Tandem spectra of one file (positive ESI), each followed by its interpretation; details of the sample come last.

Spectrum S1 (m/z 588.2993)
136.0620 100 C5H6N5+
290.1354 54
97.0286 26 C5H5O2+
157.1339 22 C8H17N2O+
185.0924 12 C8H13N2O3+
227.0668 12
86.0966 12 C5H12N+
404.1781 11 C15H26N5O8+ (C9H16N2O2 lost)
299.1723 11 C13H23N4O4+
212.1035 7 C9H14N3O3+
185.1290 7 C9H17N2O2+
302.1718 7
129.1025 6 C6H13N2O+
157.0973 6 C7H13N2O2+
ID: Likely formula C24H41N7O10 ([M+H]+, ion C24H42N7O10+). This scan alone may not settle the call. Retention time: 110 s.

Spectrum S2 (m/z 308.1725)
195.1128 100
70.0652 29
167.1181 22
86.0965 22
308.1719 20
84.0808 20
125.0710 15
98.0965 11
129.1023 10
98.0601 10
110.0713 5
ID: Candidate ion formulas, none certain: C14H22N5O3+ (score 0.55, explains 100%). The first would be C14H21N5O3 as [M+H]+. If C14H22N5O3+: assigned ions: 195.1128 C10H15N2O2+, 167.1181 C9H15N2O+, 129.1023 C6H13N2O+, 125.0710 C6H9N2O+, 110.0713 C5H8N3+, 98.0965 C6H12N+, 98.0601 C5H8NO+, 86.0965 C5H12N+, 84.0808 C5H10N+, 70.0652 C4H8N+. Retention time: 99 s.

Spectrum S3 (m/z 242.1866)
129.1022 100 C6H13N2O+ (C6H11NO lost)
242.1866 96 C12H24N3O2+ precursor
114.0913 90 C6H12NO+ (C6H12N2O lost)
85.0760 86 C4H9N2+ (C8H15NO2 lost)
72.0807 54 C4H10N+ (C8H14N2O2 lost)
198.1602 40 C10H20N3O+ (C2H4O lost)
111.0916 12 C6H11N2+ (C6H13NO2 lost)
60.0444 7 C2H6NO+ (C10H18N2O lost)
72.0444 6 C3H6NO+ (C9H18N2O lost)
70.0651 5 C4H8N+ (C8H16N2O2 lost)
84.0808 4 C5H10N+ (C7H14N2O2 lost)
ID: Ion formula probably C12H24N3O2+. Retention time: 74 s.

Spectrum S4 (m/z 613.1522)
136.0627 100
97.0290 84 C5H5O2+
462.1073 37
348.0740 22
152.0578 19
429.2587 9
129.1032 8 C6H13N2O+
268.1070 8
250.0960 7
226.1575 7
372.2289 5
ID: Likely formula C20H25N10O11P ([M+H]+, ion C20H26N10O11P+). Retention time: 72 s.
Possible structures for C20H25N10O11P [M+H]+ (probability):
14% Nc1nc2c(ncn2C2OC(CO)C(OP(=O)(O)OCC3OC(n4cnc5c(N)ncnc54)C(O)C3O)C2O)c(=O)[nH]1
10% Nc1nc2c(ncn2C2OC(CO)C(O)C2OP(=O)(O)OCC2OC(n3cnc4c(N)ncnc43)C(O)C2O)c(=O)[nH]1
8% Nc1nc2c(ncn2C2OC(COP(=O)(O)OC3C(CO)OC(n4cnc5c(N)ncnc54)C3O)C(O)C2O)c(=O)[nH]1
68% none of these

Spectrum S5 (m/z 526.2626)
342.2211 100
341.2181 58
244.1655 33 C11H22N3O3+
245.1685 25
147.1126 8 C6H15N2O2+
157.1333 7 C8H17N2O+
226.1551 6 C11H20N3O2+
110.0711 6 C5H8N3+
86.0962 5 C5H12N+
129.1020 5 C6H13N2O+
324.2106 4
227.1581 4
98.0598 4 C5H8NO+
227.1139 4 C9H15N4O3+
ID: [M+H]+ of C22H35N7O8; a weak lead is CC(C)CC(NC(=O)CNC(=O)C(N)CCC(=O)O)C(=O)NC(Cc1cnc[nH]1)C(=O)NC(C)C(=O)O or something close to it. Retention time: 103 s.
Possible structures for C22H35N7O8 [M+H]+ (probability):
10% CC(C)CC(NC(=O)CNC(=O)C(N)CCC(=O)O)C(=O)NC(Cc1cnc[nH]1)C(=O)NC(C)C(=O)O
90% none of these

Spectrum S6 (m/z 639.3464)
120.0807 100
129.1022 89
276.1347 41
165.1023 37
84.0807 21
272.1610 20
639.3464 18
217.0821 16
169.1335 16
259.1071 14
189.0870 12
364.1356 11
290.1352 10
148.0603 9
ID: Small ions: 169.1335 C9H17N2O+, 165.1023 C9H13N2O+, 129.1022 C6H13N2O+, 120.0807 C8H10N+, 84.0807 C5H10N+. Often a marker: 120.0807 (phenylalanine immonium), 84.0807 (lysine or pipecolate immonium); isomers are possible. Retention time: 109 s.

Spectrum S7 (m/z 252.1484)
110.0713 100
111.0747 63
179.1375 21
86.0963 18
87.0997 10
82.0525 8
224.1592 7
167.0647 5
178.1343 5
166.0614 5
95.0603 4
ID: Small ions: 110.0713 C5H8N3+, 86.0963 C5H12N+. Often a marker: 110.0713 (histidine immonium), 86.0963 (leucine or isoleucine immonium); isomers are possible. Retention time: 83 s.

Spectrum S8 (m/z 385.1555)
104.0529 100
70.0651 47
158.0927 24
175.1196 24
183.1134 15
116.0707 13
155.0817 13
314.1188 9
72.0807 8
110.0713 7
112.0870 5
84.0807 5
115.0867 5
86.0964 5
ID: Small ions: 155.0817 C7H11N2O2+, 116.0707 C5H10NO2+, 115.0867 C5H11N2O+, 112.0870 C5H10N3+, 110.0713 C5H8N3+, 84.0807 C5H10N+, 72.0807 C4H10N+, 70.0651 C4H8N+. Often a marker: 70.0651 (proline immonium); isomers are possible. Retention time: 84 s.

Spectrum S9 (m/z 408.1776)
70.0651 100 C4H8N+
245.1143 83
136.0759 29 C8H10NO+
233.1296 11
261.1247 4
148.0607 4 C5H10NO4+
ID: Likely Tyr-Pro-Glu, NC(Cc1ccc(O)cc1)C(=O)N1CCCC1C(=O)NC(CCC(=O)O)C(=O)O or a close isomer (C19H25N3O7, [M+H]+). Retention time: 104 s.
Possible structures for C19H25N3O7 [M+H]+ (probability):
77% Tyr-Pro-Glu, NC(Cc1ccc(O)cc1)C(=O)N1CCCC1C(=O)NC(CCC(=O)O)C(=O)O
23% none of these

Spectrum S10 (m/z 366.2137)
110.0715 100 C5H8N3+
156.0771 50 C6H10N3O2+
223.1561 36 C11H19N4O+ (C6H9NO3 lost)
251.1510 33 C12H19N4O2+ (C5H9NO2 lost)
70.0653 28 C4H8N+
178.1344 18 C10H16N3+ (C7H12N2O4 lost)
166.0615 16 C7H8N3O2+
86.0966 12 C5H12N+
234.1245 11 C12H16N3O2+ (C5H12N2O2 lost)
84.0809 6 C5H10N+
183.1497 5 C10H19N2O+ (C7H9N3O3 lost)
116.0708 5 C5H10NO2+
235.1197 5 C11H15N4O2+ (C6H13NO2 lost)
ID: [M+H]+ of C17H27N5O4; a weak lead is CC(C)CC(N)C(=O)NC(Cc1cnc[nH]1)C(=O)N1CCCC1C(=O)O or something close to it. Retention time: 109 s.
Possible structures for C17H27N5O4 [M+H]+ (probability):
4% CC(C)CC(N)C(=O)NC(Cc1cnc[nH]1)C(=O)N1CCCC1C(=O)O
4% CC(C)CC(NC(=O)C(N)Cc1cnc[nH]1)C(=O)N1CCCC1C(=O)O
4% CCC(C)C(NC(=O)C(N)Cc1cnc[nH]1)C(=O)N1CCCC1C(=O)O
88% none of these

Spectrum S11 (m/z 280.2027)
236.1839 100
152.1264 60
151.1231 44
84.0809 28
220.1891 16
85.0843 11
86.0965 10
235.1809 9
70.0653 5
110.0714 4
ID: Small ions: 151.1231 C9H15N2+, 86.0965 C5H12N+, 84.0809 C5H10N+. Often a marker: 84.0809 (lysine or pipecolate immonium); isomers are possible. Retention time: 75 s.

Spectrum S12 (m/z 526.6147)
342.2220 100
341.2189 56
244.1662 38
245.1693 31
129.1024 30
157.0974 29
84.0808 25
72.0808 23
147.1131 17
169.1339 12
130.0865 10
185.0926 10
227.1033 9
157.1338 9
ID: Small ions: 169.1339 C9H17N2O+, 157.1338 C8H17N2O+, 157.0974 C7H13N2O2+, 147.1131 C6H15N2O2+, 130.0865 C6H12NO2+, 129.1024 C6H13N2O+, 84.0808 C5H10N+, 72.0808 C4H10N+. Often a marker: 84.0808 (lysine or pipecolate immonium); isomers are possible. Retention time: 94 s.

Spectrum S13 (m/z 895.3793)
120.0807 100 C8H10N+
895.3748 75 C37H55N10O16+ precursor
258.1083 69 C10H16N3O5+
276.1343 65 C14H18N3O3+
257.1243 51 C10H17N4O4+
241.0818 45 C10H13N2O5+
165.1022 44 C9H13N2O+
240.0978 42 C10H14N3O4+
147.0763 40 C5H11N2O3+
474.1868 35
749.3048 34 C27H45N10O15+ (C10H10O lost)
217.0819 30 C8H13N2O5+
620.2507 30
275.1351 30 C10H19N4O5+
ID: Ion formula probably C37H55N10O16+. Retention time: 105 s.

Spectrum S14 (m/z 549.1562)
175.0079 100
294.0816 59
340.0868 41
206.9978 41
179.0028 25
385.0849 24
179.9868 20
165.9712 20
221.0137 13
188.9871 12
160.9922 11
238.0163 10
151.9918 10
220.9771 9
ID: Unknown. Retention time: 104 s.

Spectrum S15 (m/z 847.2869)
474.1909 100
749.3083 87 C32H45N8O13+ (H3PO4 lost)
120.0810 80 C8H10N+
328.1196 73
603.2411 50
276.1349 47
147.0768 45 C5H11N2O3+
345.1561 37
847.2852 37 C32H48N8O17P+ precursor
310.1063 34
259.1082 33
701.2164 33
165.1027 29 C9H13N2O+
258.1096 27
ID: Likely formula C32H47N8O17P ([M+H]+, ion C32H48N8O17P+). Retention time: 105 s.
Possible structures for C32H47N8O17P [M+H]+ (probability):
14% NC(=O)CCC(NC(=O)C(CCC(=O)O)NC(=O)C(CCC(=O)O)NC(=O)C(COP(=O)(O)O)NC(=O)C(CCC(N)=O)NC(=O)C(N)Cc1ccccc1)C(=O)O (in silico)
86% none of these

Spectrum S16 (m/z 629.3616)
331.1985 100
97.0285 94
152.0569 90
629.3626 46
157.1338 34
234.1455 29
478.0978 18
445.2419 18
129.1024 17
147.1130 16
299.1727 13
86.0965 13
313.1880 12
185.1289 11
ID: Small ions: 157.1338 C8H17N2O+, 147.1130 C6H15N2O2+, 129.1024 C6H13N2O+, 97.0285 C5H5O2+, 86.0965 C5H12N+. Retention time: 73 s.

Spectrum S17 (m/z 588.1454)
150.0775 100 C6H8N5+
136.0617 70 C5H6N5+
97.0282 19 C5H5O2+
281.1145 8
129.1022 4 C6H13N2O+
ID: Ion formula probably C20H27N7O12P+. Retention time: 104 s.

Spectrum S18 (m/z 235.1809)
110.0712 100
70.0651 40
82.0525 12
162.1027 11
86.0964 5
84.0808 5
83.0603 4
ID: Small ions: 162.1027 C9H12N3+, 86.0964 C5H12N+, 70.0651 C4H8N+. Often a marker: 70.0651 (proline immonium); isomers are possible. Retention time: 76 s.

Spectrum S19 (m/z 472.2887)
70.0650 100 C4H8N+
472.2876 51 C20H38N7O6+ precursor
129.1022 33 C6H13N2O+
255.1456 30 C11H19N4O3+
225.1714 24 C11H21N4O+
86.0963 18 C5H12N+
84.0807 17 C5H10N+
203.1029 14 C8H15N2O4+
245.1136 12
169.1337 12 C9H17N2O+
244.1660 12 C11H22N3O3+
173.1287 12 C8H17N2O2+
175.1192 12 C6H15N4O2+
183.1494 11 C10H19N2O+
ID: Ion formula probably C20H38N7O6+. Retention time: 100 s.

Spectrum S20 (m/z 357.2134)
70.0651 100 C4H8N+
244.1296 37 C10H18N3O4+ (C6H11NO lost)
147.0765 31 C5H11N2O3+
129.1023 25 C6H13N2O+
183.1495 23 C10H19N2O+ (C6H10N2O4 lost)
130.0500 19 C5H8NO3+
86.0964 15 C5H12N+
84.0808 12 C5H10N+
211.1444 5 C11H19N2O2+ (C5H10N2O3 lost)
84.0444 5 C4H6NO+
ID: [M+H]+ of C16H28N4O5; a weak lead is Ile-Pro-Gln, CCC(C)C(N)C(=O)N1CCCC1C(=O)NC(CCC(N)=O)C(=O)O or something close to it. Retention time: 107 s.
Possible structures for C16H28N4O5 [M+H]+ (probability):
24% Leu-Pro-Gln, CC(C)CC(N)C(=O)N1CCCC1C(=O)NC(CCC(N)=O)C(=O)O
15% Ile-Pro-Gln, CCC(C)C(N)C(=O)N1CCCC1C(=O)NC(CCC(N)=O)C(=O)O
61% none of these

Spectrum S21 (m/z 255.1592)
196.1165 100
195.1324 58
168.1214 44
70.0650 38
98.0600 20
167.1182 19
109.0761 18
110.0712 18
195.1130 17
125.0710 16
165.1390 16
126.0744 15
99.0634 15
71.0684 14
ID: Small ions: 165.1390 C10H17N2+, 110.0712 C5H8N3+, 109.0761 C6H9N2+, 70.0650 C4H8N+. Often a marker: 110.0712 (histidine immonium), 70.0650 (proline immonium); isomers are possible. Retention time: 70 s.

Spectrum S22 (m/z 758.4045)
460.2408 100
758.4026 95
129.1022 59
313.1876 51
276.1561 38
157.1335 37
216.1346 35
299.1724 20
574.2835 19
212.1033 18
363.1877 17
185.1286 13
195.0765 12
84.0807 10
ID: Small ions: 157.1335 C8H17N2O+, 129.1022 C6H13N2O+, 84.0807 C5H10N+. Candidate ion formulas, none certain: C31H60N5O16+ (score 0.15, explains 100%). Retention time: 96 s.

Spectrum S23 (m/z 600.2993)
129.1024 100 C6H13N2O+
240.1355 49 C13H20O4+•
84.0808 48 C5H10N+
244.1310 40 C11H14N7+
339.2046 37
321.1941 35
244.1667 35
262.1047 28 C10H12N7O2+
222.1248 17 C13H18O3+•
245.0779 16 C10H9N6O2+
201.1243 16 C9H17N2O3+
86.0964 15 C5H12N+
227.1145 14 C9H15N4O3+
84.0444 14 C4H6NO+
ID: Likely formula C25H41N7O10 ([M+H]+, ion C25H42N7O10+). This scan alone may not settle the call. Retention time: 99 s.
Possible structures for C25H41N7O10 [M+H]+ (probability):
10% CC(C)C(NC(=O)C(CCCCN)NC(=O)C1CCC(=O)N1)C(=O)NC(CC(N)=O)C(=O)NC(CCC(=O)O)C(=O)O (in silico)
90% none of these

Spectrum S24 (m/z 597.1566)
136.0614 100 C5H6N5+
268.1044 43
97.0280 42 C5H5O2+
462.1031 18
330.0603 15
250.0935 9
348.0704 8
254.1611 8
ID: [M+H]+ of C20H25N10O10P; a weak lead is Nc1ncnc2c1ncn2C1OC(COP(=O)(O)OC2C(CO)OC(n3cnc4c(N)ncnc43)C2O)C(O)C1O or something close to it. Retention time: 73 s.
Possible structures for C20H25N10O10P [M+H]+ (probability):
32% Nc1ncnc2c1ncn2C1OC(COP(=O)(O)OC2C(CO)OC(n3cnc4c(N)ncnc43)C2O)C(O)C1O
10% Nc1ncnc2c1ncn2C1OC(COP(=O)(O)OC2C(O)C(CO)OC2n2cnc3c(N)ncnc32)C(O)C1O
4% Nc1ncnc2c1ncn2C1OC(COP(=O)(O)OCC2OC(n3cnc4c(N)ncnc43)C(O)C2O)C(O)C1O
4% COC1OC(n2cnc3c(N)ncnc32)C(O)C1OP(=O)(O)OCC1OC(n2cnc3c(N)ncnc32)C(O)C1O
50% none of these

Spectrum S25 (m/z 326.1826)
195.1129 100 C10H15N2O2+ (C4H9N3O2 lost)
70.0649 45 C4H8N+
84.0805 13 C5H10N+
110.0711 12 C5H8N3+
326.1832 11 C14H24N5O4+ precursor
86.0961 11 C5H12N+
167.1180 10 C9H15N2O+ (C5H9N3O3 lost)
238.1191 9 C11H16N3O3+ (C3H8N2O lost)
125.0707 7 C6H9N2O+
194.1289 5 C10H16N3O+ (C4H8N2O3 lost)
212.1398 5 C10H18N3O2+ (C4H6N2O2 lost)
98.0598 5 C5H8NO+
213.1239 5 C10H17N2O3+ (C4H7N3O lost)
72.0805 5 C4H10N+
ID: Ion formula probably C14H24N5O4+. Retention time: 109 s.

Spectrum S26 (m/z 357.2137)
70.0651 100 C4H8N+
183.1497 55 C10H19N2O+ (C6H10N2O4 lost)
147.0767 33 C5H11N2O3+
130.0501 24 C5H8NO3+
86.0965 14 C5H12N+
84.0808 9 C5H10N+
211.1449 7 C11H19N2O2+ (C5H10N2O3 lost)
260.1615 6
129.1024 6 C6H13N2O+
84.0445 5 C4H6NO+
229.1556 4 C11H21N2O3+ (C5H8N2O2 lost)
ID: [M+H]+ of C16H28N4O5; a weak lead is Ile-Pro-Gln, CCC(C)C(N)C(=O)N1CCCC1C(=O)NC(CCC(N)=O)C(=O)O or something close to it. Retention time: 84 s.
Possible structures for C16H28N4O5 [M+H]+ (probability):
24% Leu-Pro-Gln, CC(C)CC(N)C(=O)N1CCCC1C(=O)NC(CCC(N)=O)C(=O)O
15% Ile-Pro-Gln, CCC(C)C(N)C(=O)N1CCCC1C(=O)NC(CCC(N)=O)C(=O)O
61% none of these

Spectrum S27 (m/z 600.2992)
129.1023 100 C6H13N2O+
240.1352 67 C11H18N3O3+
84.0807 62 C5H10N+
340.2070 58 C13H30N3O7+
322.1967 57 C13H28N3O6+
241.1382 47
262.1042 42
339.2040 38
321.1937 34
110.0713 26 C5H8N3+
437.2243 24 C17H33N4O9+ (C8H9N3O lost)
263.1072 23 C18H15O2+
222.1245 23 C11H16N3O2+
130.1056 20
ID: Likely formula C25H41N7O10 ([M+H]+, ion C25H42N7O10+). This scan alone may not settle the call. Retention time: 75 s.
Possible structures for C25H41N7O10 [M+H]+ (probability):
10% CC(C)C(NC(=O)C(CCCCN)NC(=O)C1CCC(=O)N1)C(=O)NC(CC(N)=O)C(=O)NC(CCC(=O)O)C(=O)O (in silico)
90% none of these

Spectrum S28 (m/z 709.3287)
313.1873 100
244.1294 76 C10H18N3O4+
611.3494 56 C27H47N8O8+ (H3PO4 lost)
709.3296 36 C27H50N8O12P+ precursor
411.1644 23
226.1189 21 C10H16N3O3+
157.1337 21 C8H17N2O+
427.2298 16
110.0713 15 C5H8N3+
284.1358 15
410.2038 14
216.1345 14 C9H18N3O3+
129.1024 13 C6H13N2O+
86.0965 12 C5H12N+
ID: Ion formula probably C27H50N8O12P+. Retention time: 79 s.

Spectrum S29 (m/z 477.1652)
201.0871 100 C8H13N2O4+
195.0765 91 C9H11N2O3+
259.0748 74
167.0816 56 C8H11N2O2+
139.0866 25 C7H11N2O+
84.0444 24 C4H6NO+
324.1190 23 C14H18N3O6+ (C4H11NO3S lost)
129.1022 20 C6H13N2O+
86.0964 19 C5H12N+
110.0713 19 C5H8N3+
70.0651 19 C4H8N+
84.0807 18 C5H10N+
178.0501 16 C9H8NO3+
90.0549 16 C3H8NO2+
ID: Likely formula C18H28N4O9S ([M+H]+, ion C18H29N4O9S+). Retention time: 77 s.
Possible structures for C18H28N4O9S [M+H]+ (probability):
10% CC(NC(=O)C(CCC(=O)O)NC(=O)C(CCS(C)=O)NC(=O)C1CCC(=O)N1)C(=O)O (in silico)
90% none of these

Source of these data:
Species: Escherichia coli
Instrument: Orbitrap ID-X
Study design: Lasso peptide biosynthetic gene clusters were expressed in heterologous hosts (Burkholderia, Escherichia coli, Streptomyces coelicolor). Cultures were grown in different media and extracted with several methods, with empty-vector strains as controls.
Run details: extract: XAD resin; method: Orbitrap ID-X LC-MS/MS; medium: LB
Dataset: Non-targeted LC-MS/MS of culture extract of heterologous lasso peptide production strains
